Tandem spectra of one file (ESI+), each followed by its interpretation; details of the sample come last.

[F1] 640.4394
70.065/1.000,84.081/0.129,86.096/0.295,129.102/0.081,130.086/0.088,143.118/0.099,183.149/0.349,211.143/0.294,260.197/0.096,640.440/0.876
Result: By mass alone: 143.118 C7H15N2O+, 130.086 C6H12NO2+, 129.102 C6H13N2O+, 86.096 C5H12N+, 84.081 C5H10N+, 70.065 C4H8N+. Elutes at 252 s.

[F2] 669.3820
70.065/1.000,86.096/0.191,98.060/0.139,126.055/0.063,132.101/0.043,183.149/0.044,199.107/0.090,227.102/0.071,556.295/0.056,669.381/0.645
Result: By mass alone: 126.055 C6H8NO2+, 98.060 C5H8NO+, 86.096 C5H12N+, 70.065 C4H8N+. Elutes at 245 s.

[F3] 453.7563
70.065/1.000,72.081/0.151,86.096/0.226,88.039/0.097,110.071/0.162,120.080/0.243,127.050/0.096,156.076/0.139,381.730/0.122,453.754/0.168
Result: By mass alone: 156.076 C6H10N3O2+, 127.050 C5H7N2O2+, 120.080 C8H10N+, 110.071 C5H8N3+, 88.039 C3H6NO2+, 86.096 C5H12N+, 72.081 C4H10N+, 70.065 C4H8N+. Elutes at 249 s.

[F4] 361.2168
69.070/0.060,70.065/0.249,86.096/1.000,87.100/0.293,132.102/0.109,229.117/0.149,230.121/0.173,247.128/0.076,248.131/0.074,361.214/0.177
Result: By mass alone: 132.102 C6H14NO2+, 86.096 C5H12N+, 70.065 C4H8N+, 69.070 C5H9+. Elutes at 243 s.

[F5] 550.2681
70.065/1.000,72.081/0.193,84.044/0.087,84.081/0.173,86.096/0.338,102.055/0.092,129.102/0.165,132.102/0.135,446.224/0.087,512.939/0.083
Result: By mass alone: 132.102 C6H14NO2+, 129.102 C6H13N2O+, 102.055 C4H8NO2+, 86.096 C5H12N+, 84.081 C5H10N+, 84.044 C4H6NO+, 72.081 C4H10N+, 70.065 C4H8N+. Elutes at 239 s.

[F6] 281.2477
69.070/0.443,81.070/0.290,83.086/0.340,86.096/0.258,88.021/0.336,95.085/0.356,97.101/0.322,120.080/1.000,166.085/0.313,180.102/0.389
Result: By mass alone: 97.101 C7H13+, 95.085 C7H11+, 83.086 C6H11+, 81.070 C6H9+, 69.070 C5H9+. Elutes at 236 s.

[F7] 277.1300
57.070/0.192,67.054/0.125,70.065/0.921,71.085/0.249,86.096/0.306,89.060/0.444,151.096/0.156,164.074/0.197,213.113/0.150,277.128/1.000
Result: Ion formula probably C12H22NO4S+. What was isolated is the M+1 isotope of that ion. Elutes at 244 s.

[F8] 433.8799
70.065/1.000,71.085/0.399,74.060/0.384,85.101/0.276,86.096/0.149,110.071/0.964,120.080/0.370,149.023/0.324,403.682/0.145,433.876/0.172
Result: By mass alone: 120.080 C8H10N+, 110.071 C5H8N3+, 86.096 C5H12N+, 85.101 C6H13+, 74.060 C3H8NO+, 71.085 C5H11+, 70.065 C4H8N+. Elutes at 232 s.

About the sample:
Organism or sample type: Mus musculus
MS platform: Q Exactive
Study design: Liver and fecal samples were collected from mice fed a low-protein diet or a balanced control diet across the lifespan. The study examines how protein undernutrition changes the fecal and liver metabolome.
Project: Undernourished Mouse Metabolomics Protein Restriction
